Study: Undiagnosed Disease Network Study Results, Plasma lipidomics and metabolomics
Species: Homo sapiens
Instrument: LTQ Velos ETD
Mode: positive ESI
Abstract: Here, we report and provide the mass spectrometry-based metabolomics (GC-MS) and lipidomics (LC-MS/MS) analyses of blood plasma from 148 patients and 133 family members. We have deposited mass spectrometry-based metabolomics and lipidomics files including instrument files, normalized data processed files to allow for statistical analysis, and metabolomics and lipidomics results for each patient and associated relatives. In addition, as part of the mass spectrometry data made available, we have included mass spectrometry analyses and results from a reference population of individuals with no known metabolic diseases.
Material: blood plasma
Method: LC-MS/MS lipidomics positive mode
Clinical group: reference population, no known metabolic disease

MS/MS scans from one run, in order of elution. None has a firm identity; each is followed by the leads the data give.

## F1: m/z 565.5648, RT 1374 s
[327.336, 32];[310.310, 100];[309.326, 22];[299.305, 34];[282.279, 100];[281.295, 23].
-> Likely N-[2-(hexadecanoylamino)ethyl]octadecanamide, CCCCCCCCCCCCCCCCCC(=O)NCCNC(=O)CCCCCCCCCCCCCCC or a close isomer (C36H72N2O2, [M+H]+). Class: Fatty Acyls. Estimated probability 0.73.
Peaks: m/z 281.295 C18H37N2+; m/z 282.279 C18H36NO+; m/z 299.305 C18H39N2O+; m/z 309.326 C20H41N2+; m/z 310.310 C20H40NO+; m/z 327.336 C20H43N2O+
Chance of each structure for C36H72N2O2 [M+H]+: N-[2-(hexadecanoylamino)ethyl]octadecanamide, CCCCCCCCCCCCCCCCCC(=O)NCCNC(=O)CCCCCCCCCCCCCCC, p=0.73; other, p=0.27

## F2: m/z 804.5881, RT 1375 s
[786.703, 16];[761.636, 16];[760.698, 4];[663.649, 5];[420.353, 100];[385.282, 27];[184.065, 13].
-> Composition C47H83NO7P+; not identified further. This scan alone may not settle the call.

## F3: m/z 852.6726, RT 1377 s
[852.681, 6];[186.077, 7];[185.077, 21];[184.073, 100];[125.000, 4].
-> Probably PC O-42:5, C50H92NO7P, as [M+H]+. What was isolated is the M+2 isotope of that ion. Estimated probability 0.75.

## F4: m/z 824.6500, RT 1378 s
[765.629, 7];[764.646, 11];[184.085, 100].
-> Tentatively the lipid PC 40:2 (C48H92NO8P, [M+H-H2O]+). Estimated probability 0.57.

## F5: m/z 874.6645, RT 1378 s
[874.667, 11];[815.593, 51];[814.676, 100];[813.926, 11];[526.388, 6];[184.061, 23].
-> Best ion formula, uncertain: C52H93NO7P+. This scan alone may not settle the call.

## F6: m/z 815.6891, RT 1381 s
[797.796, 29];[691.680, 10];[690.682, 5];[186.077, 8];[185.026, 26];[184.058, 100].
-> Best ion formula, uncertain: C47H94N2O6P+. What was isolated is the M+2 isotope of that ion.

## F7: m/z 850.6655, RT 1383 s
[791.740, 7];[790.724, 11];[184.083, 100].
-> Best ion formula, uncertain: C50H93NO7P+. This scan alone may not settle the call.

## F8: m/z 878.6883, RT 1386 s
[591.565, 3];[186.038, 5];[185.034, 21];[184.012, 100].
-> Best ion formula, uncertain: C52H95NO7P+. What was isolated is the M+2 isotope of that ion. Estimated probability 0.61.
